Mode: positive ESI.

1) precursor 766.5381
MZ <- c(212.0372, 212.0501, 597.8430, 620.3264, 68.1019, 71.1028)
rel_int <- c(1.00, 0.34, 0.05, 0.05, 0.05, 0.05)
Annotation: Ion formula probably C43H77NO8P+. tR 0.2 min.

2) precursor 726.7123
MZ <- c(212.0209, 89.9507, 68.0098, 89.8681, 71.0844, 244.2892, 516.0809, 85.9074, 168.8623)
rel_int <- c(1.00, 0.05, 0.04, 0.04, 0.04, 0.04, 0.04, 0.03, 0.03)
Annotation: Ion formula probably C49H92NO2+. Some main peaks are unassigned, so the spectrum may be mixed. tR 0.6 min.

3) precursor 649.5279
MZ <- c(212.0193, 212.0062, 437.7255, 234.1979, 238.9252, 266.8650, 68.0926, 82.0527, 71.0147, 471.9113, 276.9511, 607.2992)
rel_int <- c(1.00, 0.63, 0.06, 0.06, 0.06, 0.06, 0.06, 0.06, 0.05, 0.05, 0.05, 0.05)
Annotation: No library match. Ranked ion formulas (unconfirmed): C35H74N2O6P+ 0.38. tR 0.7 min.

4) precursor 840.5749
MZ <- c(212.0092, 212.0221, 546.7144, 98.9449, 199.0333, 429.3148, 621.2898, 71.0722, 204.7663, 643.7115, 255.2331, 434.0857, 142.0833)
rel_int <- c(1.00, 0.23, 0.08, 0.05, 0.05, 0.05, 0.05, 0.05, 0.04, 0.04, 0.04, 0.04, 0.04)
ann <- c(NA, NA, NA, NA, NA, "C31H41O+", NA, NA, NA, NA, NA, NA, NA)
Annotation: Ion formula probably C46H83NO10P+. tR 0.7 min.

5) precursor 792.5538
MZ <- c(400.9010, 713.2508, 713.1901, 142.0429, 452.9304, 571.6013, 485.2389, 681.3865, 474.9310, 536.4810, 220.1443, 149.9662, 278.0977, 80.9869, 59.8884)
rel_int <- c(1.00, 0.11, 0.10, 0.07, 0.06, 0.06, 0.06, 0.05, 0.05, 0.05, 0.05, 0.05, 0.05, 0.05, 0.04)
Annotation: Ion formula probably C45H79NO8P+. Some main peaks are unassigned, so the spectrum may be mixed. tR 1.4 min.

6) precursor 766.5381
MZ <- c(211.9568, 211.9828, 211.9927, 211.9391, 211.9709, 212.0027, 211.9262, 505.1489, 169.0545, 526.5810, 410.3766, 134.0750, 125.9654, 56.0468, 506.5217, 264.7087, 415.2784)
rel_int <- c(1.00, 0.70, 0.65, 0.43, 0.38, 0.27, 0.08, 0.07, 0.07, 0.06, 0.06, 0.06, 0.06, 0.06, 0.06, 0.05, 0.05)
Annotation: Ion formula probably C43H77NO8P+. Some main peaks are unassigned, so the spectrum may be mixed. tR 1.4 min.

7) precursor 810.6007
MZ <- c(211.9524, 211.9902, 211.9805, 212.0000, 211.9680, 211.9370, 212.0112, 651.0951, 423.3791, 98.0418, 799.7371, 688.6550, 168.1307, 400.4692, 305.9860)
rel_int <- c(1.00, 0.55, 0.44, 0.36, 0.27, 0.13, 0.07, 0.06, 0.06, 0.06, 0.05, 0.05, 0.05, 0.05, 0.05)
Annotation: Ion formula probably C46H85NO8P+. Some main peaks are unassigned, so the spectrum may be mixed. tR 1.4 min.

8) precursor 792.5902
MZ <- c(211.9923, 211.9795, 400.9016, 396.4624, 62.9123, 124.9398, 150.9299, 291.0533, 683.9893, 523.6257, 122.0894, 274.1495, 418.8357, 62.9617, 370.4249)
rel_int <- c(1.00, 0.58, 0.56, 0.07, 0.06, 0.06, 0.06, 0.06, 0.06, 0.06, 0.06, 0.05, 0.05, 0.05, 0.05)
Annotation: Ion formula probably C46H83NO7P+. This ion alone may not settle the call. Some main peaks are unassigned, so the spectrum may be mixed. tR 1.5 min.

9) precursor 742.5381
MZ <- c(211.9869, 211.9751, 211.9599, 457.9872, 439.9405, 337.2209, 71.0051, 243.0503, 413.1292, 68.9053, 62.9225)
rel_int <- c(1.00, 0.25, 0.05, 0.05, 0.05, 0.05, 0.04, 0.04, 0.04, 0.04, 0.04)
ann <- c("C8H5O5P+•", NA, "C3H3NO8P+", NA, NA, NA, NA, NA, NA, NA, NA)
Annotation: Ion formula probably C41H77NO8P+. Confidence 0.61. tR 1.7 min.

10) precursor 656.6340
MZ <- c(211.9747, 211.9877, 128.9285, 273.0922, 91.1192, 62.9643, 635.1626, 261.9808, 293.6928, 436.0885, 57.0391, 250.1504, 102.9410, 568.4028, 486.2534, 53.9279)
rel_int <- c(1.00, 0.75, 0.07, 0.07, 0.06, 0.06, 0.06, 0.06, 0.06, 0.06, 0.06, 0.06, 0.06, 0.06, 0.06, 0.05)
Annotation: Reads as inorganic or metal-containing ion. Confidence 0.65. tR 1.9 min.

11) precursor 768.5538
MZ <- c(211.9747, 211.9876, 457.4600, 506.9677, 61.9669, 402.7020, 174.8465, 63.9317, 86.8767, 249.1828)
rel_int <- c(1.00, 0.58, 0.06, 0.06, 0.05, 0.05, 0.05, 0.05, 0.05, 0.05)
ann <- c(NA, "C8H5O5P+•", NA, NA, NA, NA, NA, NA, NA, NA)
Annotation: Tentatively the lipid PE 38:4 (C43H78NO8P, [M+H]+). Confidence 0.69. tR 2.0 min.

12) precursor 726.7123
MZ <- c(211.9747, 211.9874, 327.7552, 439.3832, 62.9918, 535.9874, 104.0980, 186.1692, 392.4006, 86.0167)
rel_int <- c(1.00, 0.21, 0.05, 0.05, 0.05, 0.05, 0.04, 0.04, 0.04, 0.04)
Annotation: Ion formula probably C49H92NO2+. Some main peaks are unassigned, so the spectrum may be mixed. tR 2.2 min.

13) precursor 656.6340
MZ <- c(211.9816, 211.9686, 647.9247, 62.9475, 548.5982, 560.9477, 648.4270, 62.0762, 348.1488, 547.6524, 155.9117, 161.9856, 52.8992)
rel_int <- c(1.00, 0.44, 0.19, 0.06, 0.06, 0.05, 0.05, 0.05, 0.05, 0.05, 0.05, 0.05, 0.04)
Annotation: Reads as inorganic or metal-containing ion. Confidence 0.65. tR 2.3 min.

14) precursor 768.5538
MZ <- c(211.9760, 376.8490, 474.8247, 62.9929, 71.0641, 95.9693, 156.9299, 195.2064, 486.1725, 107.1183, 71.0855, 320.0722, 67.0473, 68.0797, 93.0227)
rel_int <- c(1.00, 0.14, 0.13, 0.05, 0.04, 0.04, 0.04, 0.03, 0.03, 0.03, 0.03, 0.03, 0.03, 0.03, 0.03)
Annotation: Ion formula probably C43H79NO8P+. A better scan would help confirm this. tR 2.4 min.

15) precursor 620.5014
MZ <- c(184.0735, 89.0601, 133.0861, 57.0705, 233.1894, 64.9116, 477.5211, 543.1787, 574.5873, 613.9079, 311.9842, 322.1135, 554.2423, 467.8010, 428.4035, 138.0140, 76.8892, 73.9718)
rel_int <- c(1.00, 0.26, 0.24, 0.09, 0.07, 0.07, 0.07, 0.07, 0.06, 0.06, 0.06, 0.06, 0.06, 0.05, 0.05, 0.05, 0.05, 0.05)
ann <- c("C5H15NO4P+", NA, NA, "C4H9+", "C16H25O+", NA, NA, NA, NA, NA, NA, NA, NA, NA, NA, NA, NA, NA)
Annotation: Tentatively the lipid CerP 34:0;O2 (C34H70NO6P, [M+H]+). Confidence 0.59. tR 2.5 min.

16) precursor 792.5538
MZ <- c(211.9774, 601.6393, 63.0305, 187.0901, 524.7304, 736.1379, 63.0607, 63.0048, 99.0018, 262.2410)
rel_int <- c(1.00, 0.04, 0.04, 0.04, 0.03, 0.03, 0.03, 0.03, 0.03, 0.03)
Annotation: Ion formula probably C45H79NO8P+. Some main peaks are unassigned, so the spectrum may be mixed. tR 2.5 min.

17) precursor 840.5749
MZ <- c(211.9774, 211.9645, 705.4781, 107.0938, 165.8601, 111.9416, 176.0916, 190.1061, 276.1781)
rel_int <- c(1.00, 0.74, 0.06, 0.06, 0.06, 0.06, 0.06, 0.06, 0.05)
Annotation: Ion formula probably C46H83NO10P+. Some main peaks are unassigned, so the spectrum may be mixed. tR 2.7 min.

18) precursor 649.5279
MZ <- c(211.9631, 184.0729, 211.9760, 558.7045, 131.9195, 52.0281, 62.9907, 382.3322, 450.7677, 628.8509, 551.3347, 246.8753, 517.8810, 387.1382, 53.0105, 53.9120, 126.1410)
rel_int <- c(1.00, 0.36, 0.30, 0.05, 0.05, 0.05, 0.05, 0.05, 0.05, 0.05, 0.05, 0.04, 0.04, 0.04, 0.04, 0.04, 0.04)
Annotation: Ion formula probably C35H74N2O6P+. A better scan would help confirm this. tR 3.0 min.

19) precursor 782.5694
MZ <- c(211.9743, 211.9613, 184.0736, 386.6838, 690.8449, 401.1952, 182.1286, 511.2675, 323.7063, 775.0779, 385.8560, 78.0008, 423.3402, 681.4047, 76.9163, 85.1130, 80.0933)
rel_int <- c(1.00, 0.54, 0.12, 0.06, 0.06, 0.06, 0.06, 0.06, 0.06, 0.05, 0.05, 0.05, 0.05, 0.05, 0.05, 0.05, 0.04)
ann <- c(NA, NA, "C5H15NO4P+", NA, NA, NA, NA, NA, NA, NA, NA, NA, NA, NA, NA, NA, NA)
Annotation: Likely formula C44H80NO8P ([M+H]+, ion C44H81NO8P+). Likely class: Glycerophospholipids. Confidence 0.80. tR 3.1 min.

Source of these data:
Organism: Saccharomyces cerevisiae
Instrument: Q Exactive
Sample metadata: material: yeast lipid extract spiked with target lipid standards; method: LC-MS PRM, Q Exactive HF, C18 reverse phase
Title: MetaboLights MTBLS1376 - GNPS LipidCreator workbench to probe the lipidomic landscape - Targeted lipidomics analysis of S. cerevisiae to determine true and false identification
Tags: GNPS Metabolomics MetaboLights
MassIVE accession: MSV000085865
